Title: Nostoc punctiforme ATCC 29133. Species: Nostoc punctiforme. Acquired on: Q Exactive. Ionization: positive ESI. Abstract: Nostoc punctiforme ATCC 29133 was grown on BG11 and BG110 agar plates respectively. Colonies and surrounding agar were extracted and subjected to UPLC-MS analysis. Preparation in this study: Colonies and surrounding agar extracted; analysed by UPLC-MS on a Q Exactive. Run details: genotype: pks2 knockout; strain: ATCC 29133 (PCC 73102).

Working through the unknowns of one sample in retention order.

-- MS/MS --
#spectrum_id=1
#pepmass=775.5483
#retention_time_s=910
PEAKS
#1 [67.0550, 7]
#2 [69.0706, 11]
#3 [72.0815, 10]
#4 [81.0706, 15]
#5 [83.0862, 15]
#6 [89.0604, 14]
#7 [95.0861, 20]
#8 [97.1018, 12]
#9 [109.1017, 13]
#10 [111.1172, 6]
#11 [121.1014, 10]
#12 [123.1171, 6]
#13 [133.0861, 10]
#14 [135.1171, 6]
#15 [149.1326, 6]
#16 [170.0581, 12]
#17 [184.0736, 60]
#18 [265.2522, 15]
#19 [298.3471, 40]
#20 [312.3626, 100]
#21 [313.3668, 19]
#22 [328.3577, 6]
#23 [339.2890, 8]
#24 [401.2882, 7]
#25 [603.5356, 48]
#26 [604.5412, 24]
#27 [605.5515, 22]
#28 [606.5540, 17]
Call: Low-mass fragments fit 149.1326 C11H17+, 135.1171 C10H15+, 133.0861 C6H13O3+, 123.1171 C9H15+, 121.1014 C9H13+, 111.1172 C8H15+, 109.1017 C8H13+, 97.1018 C7H13+, 95.0861 C7H11+, 89.0604 C4H9O2+, 83.0862 C6H11+, 81.0706 C6H9+, 72.0815 C4H10N+, 69.0706 C5H9+, 67.0550 C5H7+.

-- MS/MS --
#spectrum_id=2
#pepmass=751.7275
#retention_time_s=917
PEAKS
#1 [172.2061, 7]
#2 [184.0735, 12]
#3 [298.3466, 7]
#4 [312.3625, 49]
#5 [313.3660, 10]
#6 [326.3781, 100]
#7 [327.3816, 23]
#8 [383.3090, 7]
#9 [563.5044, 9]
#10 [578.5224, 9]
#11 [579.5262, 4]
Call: Low-mass fragments fit 172.2061 C11H26N+.

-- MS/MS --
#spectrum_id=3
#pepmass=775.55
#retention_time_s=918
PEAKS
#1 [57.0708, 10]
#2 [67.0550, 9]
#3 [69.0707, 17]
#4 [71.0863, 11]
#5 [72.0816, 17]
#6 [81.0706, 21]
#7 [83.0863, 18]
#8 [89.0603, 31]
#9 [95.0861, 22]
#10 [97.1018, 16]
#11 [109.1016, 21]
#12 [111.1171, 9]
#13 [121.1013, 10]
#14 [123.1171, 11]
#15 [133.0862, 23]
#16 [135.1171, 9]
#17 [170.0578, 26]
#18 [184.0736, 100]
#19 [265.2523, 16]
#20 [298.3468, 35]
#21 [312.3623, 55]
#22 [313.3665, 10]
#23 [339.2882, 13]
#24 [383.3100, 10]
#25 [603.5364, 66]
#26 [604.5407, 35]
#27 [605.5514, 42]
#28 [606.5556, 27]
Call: Low-mass fragments fit 135.1171 C10H15+, 133.0862 C6H13O3+, 123.1171 C9H15+, 121.1013 C9H13+, 111.1171 C8H15+, 109.1016 C8H13+, 97.1018 C7H13+, 95.0861 C7H11+, 89.0603 C4H9O2+, 83.0863 C6H11+, 81.0706 C6H9+, 72.0816 C4H10N+, 71.0863 C5H11+, 69.0707 C5H9+, 67.0550 C5H7+, 57.0708 C4H9+. Often a marker: 133.0862 (polyethylene glycol unit), 89.0603 (polyethylene glycol unit); isomers are possible.

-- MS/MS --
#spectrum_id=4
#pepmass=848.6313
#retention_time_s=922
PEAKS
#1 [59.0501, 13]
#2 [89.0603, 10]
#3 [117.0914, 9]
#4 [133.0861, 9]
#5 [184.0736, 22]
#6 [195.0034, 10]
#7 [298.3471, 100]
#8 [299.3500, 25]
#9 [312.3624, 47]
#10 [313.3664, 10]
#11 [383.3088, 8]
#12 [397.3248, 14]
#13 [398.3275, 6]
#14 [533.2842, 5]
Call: Low-mass fragments fit 133.0861 C6H13O3+, 117.0914 C6H13O2+, 89.0603 C4H9O2+.

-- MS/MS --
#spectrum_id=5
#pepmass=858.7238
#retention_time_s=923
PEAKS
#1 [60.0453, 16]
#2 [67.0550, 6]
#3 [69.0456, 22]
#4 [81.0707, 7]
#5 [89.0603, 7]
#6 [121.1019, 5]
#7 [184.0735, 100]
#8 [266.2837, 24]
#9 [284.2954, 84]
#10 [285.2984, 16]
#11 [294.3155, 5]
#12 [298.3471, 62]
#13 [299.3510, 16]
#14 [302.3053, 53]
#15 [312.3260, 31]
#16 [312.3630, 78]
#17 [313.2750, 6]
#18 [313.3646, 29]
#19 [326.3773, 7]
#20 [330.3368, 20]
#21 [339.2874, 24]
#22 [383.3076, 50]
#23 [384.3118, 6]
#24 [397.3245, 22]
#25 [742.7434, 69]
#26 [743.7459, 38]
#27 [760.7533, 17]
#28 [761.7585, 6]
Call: Low-mass fragments fit 121.1019 C9H13+, 89.0603 C4H9O2+, 81.0707 C6H9+, 69.0456 C3H5N2+, 67.0550 C5H7+.

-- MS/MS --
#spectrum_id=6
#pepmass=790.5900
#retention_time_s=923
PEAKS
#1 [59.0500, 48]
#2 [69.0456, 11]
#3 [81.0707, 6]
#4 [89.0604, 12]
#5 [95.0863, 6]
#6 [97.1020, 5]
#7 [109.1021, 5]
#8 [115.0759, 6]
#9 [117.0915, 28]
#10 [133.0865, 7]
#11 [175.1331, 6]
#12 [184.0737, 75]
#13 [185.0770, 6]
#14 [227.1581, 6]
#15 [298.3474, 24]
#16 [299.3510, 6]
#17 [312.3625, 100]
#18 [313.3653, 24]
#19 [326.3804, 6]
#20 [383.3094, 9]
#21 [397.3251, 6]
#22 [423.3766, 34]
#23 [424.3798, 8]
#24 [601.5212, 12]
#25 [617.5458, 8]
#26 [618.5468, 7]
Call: Low-mass fragments fit 133.0865 C6H13O3+, 117.0915 C6H13O2+, 115.0759 C6H11O2+, 97.1020 C7H13+, 95.0863 C7H11+, 89.0604 C4H9O2+, 81.0707 C6H9+, 69.0456 C3H5N2+, 59.0500 C3H7O+.

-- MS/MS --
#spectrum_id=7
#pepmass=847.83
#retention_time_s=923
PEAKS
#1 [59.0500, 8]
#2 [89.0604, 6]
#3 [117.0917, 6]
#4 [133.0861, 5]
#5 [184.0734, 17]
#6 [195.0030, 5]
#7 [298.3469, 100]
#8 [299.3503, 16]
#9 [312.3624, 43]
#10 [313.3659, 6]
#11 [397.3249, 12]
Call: Low-mass fragments fit 117.0917 C6H13O2+, 89.0604 C4H9O2+, 59.0500 C3H7O+.

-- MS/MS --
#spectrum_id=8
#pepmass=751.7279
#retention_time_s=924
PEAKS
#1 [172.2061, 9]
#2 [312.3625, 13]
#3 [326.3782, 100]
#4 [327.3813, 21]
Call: Low-mass fragments fit 172.2061 C11H26N+.

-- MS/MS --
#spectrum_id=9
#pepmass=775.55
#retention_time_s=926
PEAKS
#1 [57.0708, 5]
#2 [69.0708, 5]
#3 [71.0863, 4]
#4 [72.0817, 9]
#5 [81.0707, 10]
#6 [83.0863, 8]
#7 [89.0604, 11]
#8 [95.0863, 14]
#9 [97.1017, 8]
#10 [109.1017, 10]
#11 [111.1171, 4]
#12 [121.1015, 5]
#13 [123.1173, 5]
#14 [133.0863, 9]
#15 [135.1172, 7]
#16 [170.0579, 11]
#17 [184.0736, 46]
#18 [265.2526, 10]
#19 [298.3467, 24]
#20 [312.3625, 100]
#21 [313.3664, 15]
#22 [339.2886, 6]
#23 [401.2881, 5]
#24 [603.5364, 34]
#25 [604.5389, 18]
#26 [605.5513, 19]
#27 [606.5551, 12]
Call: Low-mass fragments fit 135.1172 C10H15+, 133.0863 C6H13O3+, 123.1173 C9H15+, 109.1017 C8H13+, 97.1017 C7H13+, 95.0863 C7H11+, 89.0604 C4H9O2+, 83.0863 C6H11+, 81.0707 C6H9+, 69.0708 C5H9+.

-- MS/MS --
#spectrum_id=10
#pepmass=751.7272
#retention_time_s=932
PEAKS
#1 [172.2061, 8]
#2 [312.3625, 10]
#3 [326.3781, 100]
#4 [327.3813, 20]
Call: Low-mass fragments fit 172.2061 C11H26N+.

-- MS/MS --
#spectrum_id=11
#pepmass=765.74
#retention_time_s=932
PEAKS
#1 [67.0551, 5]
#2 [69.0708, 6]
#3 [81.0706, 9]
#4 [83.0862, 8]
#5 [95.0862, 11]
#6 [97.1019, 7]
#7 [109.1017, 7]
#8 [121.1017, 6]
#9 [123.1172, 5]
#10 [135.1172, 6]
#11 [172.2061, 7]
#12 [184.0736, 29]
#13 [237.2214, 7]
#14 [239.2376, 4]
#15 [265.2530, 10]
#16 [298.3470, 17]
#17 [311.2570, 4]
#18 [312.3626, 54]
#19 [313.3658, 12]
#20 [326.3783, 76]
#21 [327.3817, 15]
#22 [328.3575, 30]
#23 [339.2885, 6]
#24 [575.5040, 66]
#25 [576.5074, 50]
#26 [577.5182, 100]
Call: Low-mass fragments fit 172.2061 C11H26N+, 135.1172 C10H15+, 121.1017 C9H13+, 109.1017 C8H13+, 97.1019 C7H13+, 95.0862 C7H11+, 83.0862 C6H11+, 81.0706 C6H9+, 69.0708 C5H9+.

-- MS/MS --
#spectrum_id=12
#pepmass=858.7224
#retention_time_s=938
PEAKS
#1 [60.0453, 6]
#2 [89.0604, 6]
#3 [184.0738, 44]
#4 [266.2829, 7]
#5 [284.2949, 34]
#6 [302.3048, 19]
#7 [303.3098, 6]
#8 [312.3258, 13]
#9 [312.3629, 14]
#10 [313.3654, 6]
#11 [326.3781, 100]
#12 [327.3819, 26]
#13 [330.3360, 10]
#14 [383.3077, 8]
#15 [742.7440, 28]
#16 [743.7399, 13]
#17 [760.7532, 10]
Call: Low-mass fragments fit 89.0604 C4H9O2+, 60.0453 C2H6NO+.

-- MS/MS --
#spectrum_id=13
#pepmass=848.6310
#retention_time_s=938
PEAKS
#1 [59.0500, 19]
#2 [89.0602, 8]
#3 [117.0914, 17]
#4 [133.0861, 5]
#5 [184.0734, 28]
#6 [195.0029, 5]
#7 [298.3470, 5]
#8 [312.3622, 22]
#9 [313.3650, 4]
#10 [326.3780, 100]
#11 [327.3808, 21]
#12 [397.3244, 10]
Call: Low-mass fragments fit 133.0861 C6H13O3+, 117.0914 C6H13O2+, 89.0602 C4H9O2+, 59.0500 C3H7O+.

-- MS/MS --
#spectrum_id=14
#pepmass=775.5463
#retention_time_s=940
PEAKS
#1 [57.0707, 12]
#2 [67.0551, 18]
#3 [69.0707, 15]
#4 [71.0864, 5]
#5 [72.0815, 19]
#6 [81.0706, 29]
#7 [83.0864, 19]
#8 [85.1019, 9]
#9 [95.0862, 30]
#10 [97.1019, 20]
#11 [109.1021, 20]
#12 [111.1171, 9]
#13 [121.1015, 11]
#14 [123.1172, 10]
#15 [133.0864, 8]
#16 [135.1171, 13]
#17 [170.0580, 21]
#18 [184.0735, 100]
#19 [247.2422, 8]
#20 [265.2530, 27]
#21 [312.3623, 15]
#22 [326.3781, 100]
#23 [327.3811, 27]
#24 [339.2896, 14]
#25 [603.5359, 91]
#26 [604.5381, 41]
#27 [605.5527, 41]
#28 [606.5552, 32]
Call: Low-mass fragments fit 135.1171 C10H15+, 133.0864 C6H13O3+, 123.1172 C9H15+, 121.1015 C9H13+, 111.1171 C8H15+, 109.1021 C8H13+, 97.1019 C7H13+, 95.0862 C7H11+, 85.1019 C6H13+, 83.0864 C6H11+, 81.0706 C6H9+, 72.0815 C4H10N+, 69.0707 C5H9+, 67.0551 C5H7+, 57.0707 C4H9+.

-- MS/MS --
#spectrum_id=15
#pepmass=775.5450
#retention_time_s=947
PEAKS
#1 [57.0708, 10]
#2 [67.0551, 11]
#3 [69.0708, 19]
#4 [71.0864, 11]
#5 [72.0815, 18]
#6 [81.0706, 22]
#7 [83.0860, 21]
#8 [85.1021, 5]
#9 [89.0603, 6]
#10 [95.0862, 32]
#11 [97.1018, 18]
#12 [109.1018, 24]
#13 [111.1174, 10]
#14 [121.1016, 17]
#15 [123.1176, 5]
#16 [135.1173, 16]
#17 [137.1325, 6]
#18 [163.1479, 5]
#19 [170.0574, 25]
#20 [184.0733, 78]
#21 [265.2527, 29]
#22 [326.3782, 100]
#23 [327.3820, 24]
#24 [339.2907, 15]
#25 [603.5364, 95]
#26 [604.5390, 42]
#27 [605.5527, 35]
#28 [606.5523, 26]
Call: Low-mass fragments fit 137.1325 C10H17+, 135.1173 C10H15+, 121.1016 C9H13+, 111.1174 C8H15+, 109.1018 C8H13+, 97.1018 C7H13+, 95.0862 C7H11+, 89.0603 C4H9O2+, 83.0860 C6H11+, 81.0706 C6H9+, 72.0815 C4H10N+, 71.0864 C5H11+, 69.0708 C5H9+, 67.0551 C5H7+, 57.0708 C4H9+.

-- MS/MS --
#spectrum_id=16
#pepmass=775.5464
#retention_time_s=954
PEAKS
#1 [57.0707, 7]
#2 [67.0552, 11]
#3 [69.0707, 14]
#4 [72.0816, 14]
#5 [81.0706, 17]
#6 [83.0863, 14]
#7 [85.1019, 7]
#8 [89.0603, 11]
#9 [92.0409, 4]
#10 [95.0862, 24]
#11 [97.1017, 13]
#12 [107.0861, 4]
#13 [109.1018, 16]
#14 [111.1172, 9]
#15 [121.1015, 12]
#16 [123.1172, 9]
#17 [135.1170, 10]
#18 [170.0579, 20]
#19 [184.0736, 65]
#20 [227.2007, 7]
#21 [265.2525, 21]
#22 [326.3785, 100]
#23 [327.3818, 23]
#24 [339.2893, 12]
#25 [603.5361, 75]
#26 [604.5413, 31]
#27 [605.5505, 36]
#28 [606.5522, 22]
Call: Low-mass fragments fit 135.1170 C10H15+, 123.1172 C9H15+, 121.1015 C9H13+, 111.1172 C8H15+, 109.1018 C8H13+, 97.1017 C7H13+, 95.0862 C7H11+, 89.0603 C4H9O2+, 85.1019 C6H13+, 83.0863 C6H11+, 81.0706 C6H9+, 72.0816 C4H10N+, 69.0707 C5H9+, 57.0707 C4H9+.

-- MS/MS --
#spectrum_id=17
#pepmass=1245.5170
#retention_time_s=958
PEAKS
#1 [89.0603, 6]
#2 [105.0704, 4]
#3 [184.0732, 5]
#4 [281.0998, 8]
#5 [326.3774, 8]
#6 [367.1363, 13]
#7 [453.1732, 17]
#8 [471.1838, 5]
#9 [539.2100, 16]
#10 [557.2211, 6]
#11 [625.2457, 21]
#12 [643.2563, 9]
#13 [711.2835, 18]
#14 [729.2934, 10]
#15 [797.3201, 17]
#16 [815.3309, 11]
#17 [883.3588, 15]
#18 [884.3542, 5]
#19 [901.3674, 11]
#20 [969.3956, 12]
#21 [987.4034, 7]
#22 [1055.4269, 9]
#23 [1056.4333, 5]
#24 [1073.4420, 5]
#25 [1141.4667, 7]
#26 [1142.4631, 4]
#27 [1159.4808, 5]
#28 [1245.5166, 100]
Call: Low-mass fragments fit 105.0704 C8H9+, 89.0603 C4H9O2+. Often a marker: 89.0603 (polyethylene glycol unit); isomers are possible.

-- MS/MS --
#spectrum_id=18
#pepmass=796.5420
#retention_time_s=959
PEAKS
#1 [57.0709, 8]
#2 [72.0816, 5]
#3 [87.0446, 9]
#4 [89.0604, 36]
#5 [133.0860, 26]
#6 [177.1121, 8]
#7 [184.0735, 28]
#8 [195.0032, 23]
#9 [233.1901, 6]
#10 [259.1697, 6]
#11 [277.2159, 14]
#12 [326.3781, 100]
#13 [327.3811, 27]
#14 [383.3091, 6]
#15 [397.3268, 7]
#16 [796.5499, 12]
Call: Low-mass fragments fit 89.0604 C4H9O2+, 87.0446 C4H7O2+, 72.0816 C4H10N+. Often a marker: 89.0604 (polyethylene glycol unit); isomers are possible.

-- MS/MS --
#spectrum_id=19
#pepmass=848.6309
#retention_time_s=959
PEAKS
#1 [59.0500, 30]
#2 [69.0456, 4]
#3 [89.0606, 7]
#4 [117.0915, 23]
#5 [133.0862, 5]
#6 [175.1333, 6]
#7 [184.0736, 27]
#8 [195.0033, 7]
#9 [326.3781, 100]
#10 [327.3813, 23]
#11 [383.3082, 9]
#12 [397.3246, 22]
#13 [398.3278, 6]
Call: Low-mass fragments fit 133.0862 C6H13O3+, 117.0915 C6H13O2+, 89.0606 C4H9O2+, 59.0500 C3H7O+.
